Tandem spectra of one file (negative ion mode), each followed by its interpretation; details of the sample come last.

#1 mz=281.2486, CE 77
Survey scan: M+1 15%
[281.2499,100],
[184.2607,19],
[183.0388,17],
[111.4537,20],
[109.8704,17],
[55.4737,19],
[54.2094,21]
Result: The ion is C18H33O2-. A better scan would help confirm this. Much of the strong signal is not assigned to this ion. tR 1041 s.

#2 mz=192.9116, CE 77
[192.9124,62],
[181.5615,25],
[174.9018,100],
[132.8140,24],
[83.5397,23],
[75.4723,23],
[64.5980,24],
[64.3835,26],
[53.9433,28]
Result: Reads as inorganic or metal-containing ion. A better scan would help confirm this. tR 1041 s.

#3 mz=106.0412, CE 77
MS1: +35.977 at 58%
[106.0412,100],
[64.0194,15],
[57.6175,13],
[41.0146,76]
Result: The ion is C5H4N3-. tR 1041 s.
Fragment ions: m/z 64.0194 C4H2N- (loss of CH2N2); m/z 106.0412 precursor

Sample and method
Sample origin: Escherichia coli
Instrument: Thermo Orbitrap Exploris 240
Dose: 4x MIC
Time: 0 h
Material: bacterial cell pellet
Strain: clinical isolate
Project: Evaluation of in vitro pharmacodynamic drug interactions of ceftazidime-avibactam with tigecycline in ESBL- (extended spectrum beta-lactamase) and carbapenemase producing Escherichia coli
